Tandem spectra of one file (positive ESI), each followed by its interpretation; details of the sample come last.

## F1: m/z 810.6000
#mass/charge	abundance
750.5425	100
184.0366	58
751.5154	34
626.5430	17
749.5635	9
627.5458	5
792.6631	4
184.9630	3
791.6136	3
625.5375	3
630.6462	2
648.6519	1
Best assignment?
Probably PC 38:4, C46H84NO8P, as [M+H]+. tR 21.1 min.
Peak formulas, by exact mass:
  750.5425 C43H77NO7P+ (loss of C3H8O)
  184.0366 C4H11NO5P+

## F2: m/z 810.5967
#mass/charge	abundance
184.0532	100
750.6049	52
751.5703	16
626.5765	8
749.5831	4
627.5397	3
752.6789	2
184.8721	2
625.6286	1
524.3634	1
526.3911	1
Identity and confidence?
Ion formula probably C46H85NO8P+. This scan alone may not settle the call. tR 20.6 min.

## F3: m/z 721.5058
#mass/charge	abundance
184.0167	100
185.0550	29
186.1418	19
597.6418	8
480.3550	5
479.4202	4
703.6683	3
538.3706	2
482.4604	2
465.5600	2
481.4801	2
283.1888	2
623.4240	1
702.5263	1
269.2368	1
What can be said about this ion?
Ion formula probably C38H73O12+. This scan alone may not settle the call. tR 21.3 min.

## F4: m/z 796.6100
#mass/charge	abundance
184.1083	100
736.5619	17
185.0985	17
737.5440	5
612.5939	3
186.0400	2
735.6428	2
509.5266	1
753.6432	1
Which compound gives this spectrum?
A weak lead: PC O-38:5, C46H84NO7P, [M+H]+. What was isolated is the M+2 isotope of that ion. tR 20.1 min.

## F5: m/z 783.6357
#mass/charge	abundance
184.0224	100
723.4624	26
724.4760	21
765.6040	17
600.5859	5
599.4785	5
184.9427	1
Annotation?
Ion formula probably C45H88N2O6P+. This scan alone may not settle the call. tR 20.8 min.

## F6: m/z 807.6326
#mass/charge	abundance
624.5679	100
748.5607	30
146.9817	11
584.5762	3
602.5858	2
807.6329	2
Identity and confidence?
A weak lead: SM 40:2;O2, C45H89N2O6P, [M+Na]+. tR 22.4 min.
Peak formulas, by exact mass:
  807.6329 C45H89N2NaO6P+ (precursor)
  748.5607 C42H80NNaO6P+ (loss of C3H9N)
  624.5679 C40H75NNaO2+
  146.9817 C2H5NaO4P+

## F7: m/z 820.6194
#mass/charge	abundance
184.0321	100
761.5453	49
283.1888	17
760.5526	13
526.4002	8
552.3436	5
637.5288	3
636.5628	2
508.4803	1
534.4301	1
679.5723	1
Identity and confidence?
Ion formula probably C48H87NO7P+. This scan alone may not settle the call. tR 21.6 min.

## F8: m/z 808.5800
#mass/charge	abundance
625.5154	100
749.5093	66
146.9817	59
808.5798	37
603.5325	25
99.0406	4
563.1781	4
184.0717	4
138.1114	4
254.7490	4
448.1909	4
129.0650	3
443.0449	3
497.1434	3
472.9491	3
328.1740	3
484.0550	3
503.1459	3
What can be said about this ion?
Ion formula probably C44H84NNaO8P+. Likely class: Glycerophospholipids. tR 21.0 min.
Peak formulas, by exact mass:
  808.5798 C44H84NNaO8P+ (precursor)
  749.5093 C41H75NaO8P+ (loss of C3H9N)
  146.9817 C2H5NaO4P+

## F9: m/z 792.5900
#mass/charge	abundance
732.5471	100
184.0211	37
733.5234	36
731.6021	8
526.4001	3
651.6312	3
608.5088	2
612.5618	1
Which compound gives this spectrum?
A weak lead: PC 38:4, C46H84NO8P, [M+H-H2O]+. This scan alone may not settle the call. tR 20.1 min.
Peak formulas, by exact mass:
  732.5471 C44H77O6P+•

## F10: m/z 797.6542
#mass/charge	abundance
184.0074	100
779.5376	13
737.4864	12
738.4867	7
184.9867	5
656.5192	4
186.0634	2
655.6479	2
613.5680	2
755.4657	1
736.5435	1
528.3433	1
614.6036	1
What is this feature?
A weak lead: SM 41:3;O2, C46H89N2O6P, [M+H]+. This scan alone may not settle the call. tR 21.7 min.

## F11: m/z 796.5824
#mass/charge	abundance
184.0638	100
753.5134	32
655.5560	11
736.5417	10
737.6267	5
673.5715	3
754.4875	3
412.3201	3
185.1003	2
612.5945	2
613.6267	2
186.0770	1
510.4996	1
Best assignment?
Ion formula probably C45H83NO8P+. Likely class: Glycerophospholipids. tR 20.0 min.
Peak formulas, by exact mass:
  736.5417 C43H77O7P+•

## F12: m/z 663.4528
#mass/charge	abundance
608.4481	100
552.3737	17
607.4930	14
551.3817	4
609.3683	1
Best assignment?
Ion formula C42H64O4P+; adduct and structure open. This scan alone may not settle the call. Some main peaks are unassigned, so the spectrum may be mixed. tR 21.4 min.

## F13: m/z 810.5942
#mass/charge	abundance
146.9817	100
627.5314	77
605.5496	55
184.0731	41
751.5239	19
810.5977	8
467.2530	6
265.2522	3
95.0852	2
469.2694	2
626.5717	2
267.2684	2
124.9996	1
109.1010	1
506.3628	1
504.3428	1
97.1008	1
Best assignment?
Ion formula probably C44H86NNaO8P+. This scan alone may not settle the call. tR 22.1 min.
Peak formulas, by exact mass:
  810.5977 C44H86NNaO8P+ (precursor)
  751.5239 C41H77NaO8P+ (loss of C3H9N)
  467.2530 C23H41NaO6P+
  146.9817 C2H5NaO4P+

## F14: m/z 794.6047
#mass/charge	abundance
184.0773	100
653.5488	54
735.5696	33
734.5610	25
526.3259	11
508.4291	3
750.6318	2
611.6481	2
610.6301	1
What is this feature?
Ion formula probably C46H85NO7P+. Likely class: Glycerophospholipids. tR 21.7 min.
Peak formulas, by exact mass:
  735.5696 C44H80O6P+ (loss of C2H5NO)
  734.5610 C44H79O6P+•

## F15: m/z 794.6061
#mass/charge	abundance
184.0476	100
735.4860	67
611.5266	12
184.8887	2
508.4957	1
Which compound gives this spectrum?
Ion formula probably C46H85NO7P+. This scan alone may not settle the call. Some main peaks are unassigned, so the spectrum may be mixed. tR 20.1 min.

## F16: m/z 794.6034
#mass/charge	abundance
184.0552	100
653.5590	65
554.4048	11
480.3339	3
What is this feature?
Ion formula probably C46H85NO7P+. Some main peaks are unassigned, so the spectrum may be mixed. tR 21.1 min.

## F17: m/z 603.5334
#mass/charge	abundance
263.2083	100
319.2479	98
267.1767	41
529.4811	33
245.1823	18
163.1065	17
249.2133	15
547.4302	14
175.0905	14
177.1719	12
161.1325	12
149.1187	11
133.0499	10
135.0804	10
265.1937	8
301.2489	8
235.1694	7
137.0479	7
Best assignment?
Ion formula probably C39H71O4+. tR 21.3 min.

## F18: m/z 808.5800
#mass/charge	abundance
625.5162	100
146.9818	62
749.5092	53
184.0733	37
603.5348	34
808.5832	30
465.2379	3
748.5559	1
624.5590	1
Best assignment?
Ion formula probably C44H84NNaO8P+. Likely class: Glycerophospholipids. tR 21.3 min.
Peak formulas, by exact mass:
  808.5832 C44H84NNaO8P+ (precursor)
  749.5092 C41H75NaO8P+ (loss of C3H9N)
  603.5348 C39H71O4+
  146.9818 C2H5NaO4P+

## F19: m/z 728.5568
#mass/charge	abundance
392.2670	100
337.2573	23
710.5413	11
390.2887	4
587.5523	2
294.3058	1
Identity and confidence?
Ion formula C41H79NO7P+; adduct and structure open. Likely class: Glycerophospholipids. This scan alone may not settle the call. tR 22.1 min.

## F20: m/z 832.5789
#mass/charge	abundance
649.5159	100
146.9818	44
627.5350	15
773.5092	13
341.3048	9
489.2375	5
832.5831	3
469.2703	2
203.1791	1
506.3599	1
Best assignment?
A weak lead: PC 38:4, C46H84NO8P, [M+Na]+. tR 20.8 min.
Peak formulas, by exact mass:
  832.5831 C46H84NNaO8P+ (precursor)
  773.5092 C43H75NaO8P+ (loss of C3H9N)
  627.5350 C41H71O4+
  489.2375 C25H39NaO6P+
  341.3048 C21H41O3+
  146.9818 C2H5NaO4P+

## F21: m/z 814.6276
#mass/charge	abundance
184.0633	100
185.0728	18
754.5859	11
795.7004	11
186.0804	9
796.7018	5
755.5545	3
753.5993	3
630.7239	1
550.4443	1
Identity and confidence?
Ion formula C46H89NO8P+; adduct and structure open. This scan alone may not settle the call. tR 22.2 min.

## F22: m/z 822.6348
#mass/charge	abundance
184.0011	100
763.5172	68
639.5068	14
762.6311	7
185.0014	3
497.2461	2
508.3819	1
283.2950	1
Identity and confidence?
C48H89NO7P+; most likely C48H88NO7P as [M+H]+. No structure assigned. This scan alone may not settle the call. tR 21.7 min.
Peak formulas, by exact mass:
  184.0011 C3H7NO6P+

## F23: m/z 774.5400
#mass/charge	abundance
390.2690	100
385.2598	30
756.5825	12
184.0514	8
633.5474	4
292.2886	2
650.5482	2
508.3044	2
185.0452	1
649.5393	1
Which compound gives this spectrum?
Ion formula probably C45H77NO7P+. Likely class: Glycerophospholipids. This scan alone may not settle the call. tR 19.9 min.

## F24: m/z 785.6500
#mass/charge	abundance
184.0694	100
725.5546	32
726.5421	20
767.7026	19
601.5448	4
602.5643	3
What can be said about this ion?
Ion formula C45H90N2O6P+; adduct and structure open. tR 22.0 min.

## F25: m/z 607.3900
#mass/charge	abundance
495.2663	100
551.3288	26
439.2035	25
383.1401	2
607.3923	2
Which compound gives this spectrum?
C38H56O4P+; most likely C38H55O4P as [M+H]+. No structure assigned. Likely class: Organic phosphoric acids and derivatives. tR 21.2 min.
Ranked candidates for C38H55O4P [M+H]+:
  0.16 CC(C)(C)c1ccc(OP(=O)(Oc2ccc(C(C)(C)C)cc2C(C)(C)C)Oc2ccc(C(C)(C)C)cc2C(C)(C)C)cc1 (in silico)
  0.04 (2-tert-butylphenyl) bis(2,4-ditert-butylphenyl) phosphate, CC(C)(C)c1ccc(OP(=O)(Oc2ccccc2C(C)(C)C)Oc2ccc(C(C)(C)C)cc2C(C)(C)C)c(C(C)(C)C)c1
  0.80 none of these
Peak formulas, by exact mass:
  607.3923 C38H56O4P+ (precursor)
  551.3288 C34H48O4P+ (loss of C4H8)
  495.2663 C30H40O4P+
  439.2035 C26H32O4P+

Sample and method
MS platform: LTQ Velos ETD
Study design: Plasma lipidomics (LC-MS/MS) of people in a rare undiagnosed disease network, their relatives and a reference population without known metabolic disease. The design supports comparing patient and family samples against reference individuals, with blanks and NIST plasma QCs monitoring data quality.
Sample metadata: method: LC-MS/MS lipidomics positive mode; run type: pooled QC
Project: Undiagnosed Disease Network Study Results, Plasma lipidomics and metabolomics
